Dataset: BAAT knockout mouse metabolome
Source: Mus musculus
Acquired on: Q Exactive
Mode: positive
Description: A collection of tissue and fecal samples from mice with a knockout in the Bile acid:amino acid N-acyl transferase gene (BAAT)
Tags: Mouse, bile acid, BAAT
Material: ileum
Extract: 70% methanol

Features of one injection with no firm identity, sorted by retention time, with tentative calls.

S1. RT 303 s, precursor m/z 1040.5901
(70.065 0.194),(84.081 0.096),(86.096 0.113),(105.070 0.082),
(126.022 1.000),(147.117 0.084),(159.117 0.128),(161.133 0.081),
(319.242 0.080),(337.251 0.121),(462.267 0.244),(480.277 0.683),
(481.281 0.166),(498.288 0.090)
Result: Fragments with one fitting formula: 161.133 C12H17+, 159.117 C12H15+, 147.117 C11H15+, 105.070 C8H9+, 86.096 C5H12N+, 84.081 C5H10N+, 70.065 C4H8N+.

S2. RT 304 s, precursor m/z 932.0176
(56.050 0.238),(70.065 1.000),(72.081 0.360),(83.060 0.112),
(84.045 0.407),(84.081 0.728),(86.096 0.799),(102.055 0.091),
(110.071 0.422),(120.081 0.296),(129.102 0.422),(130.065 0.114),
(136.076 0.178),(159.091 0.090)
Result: Fragments with one fitting formula: 159.091 C10H11N2+, 136.076 C8H10NO+, 130.065 C9H8N+, 129.102 C6H13N2O+, 120.081 C8H10N+, 110.071 C5H8N3+, 102.055 C4H8NO2+, 86.096 C5H12N+, 84.081 C5H10N+, 84.045 C4H6NO+, 83.060 C4H7N2+, 72.081 C4H10N+, 70.065 C4H8N+, 56.050 C3H6N+.

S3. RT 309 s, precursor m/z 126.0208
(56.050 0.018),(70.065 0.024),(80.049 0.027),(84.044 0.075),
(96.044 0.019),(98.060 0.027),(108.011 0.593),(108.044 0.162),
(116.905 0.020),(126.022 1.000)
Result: Tentatively Taurine, NCCS(=O)(=O)O (C2H7NO3S, [M+H]+). Estimated probability 0.60.
Peak formulas, by exact mass: 126.022 precursor; 108.011 C2H6NO2S+ loss of H2O
Possible structures for C2H7NO3S [M+H]+ (probability): Taurine, NCCS(=O)(=O)O: 0.60; other: 0.40
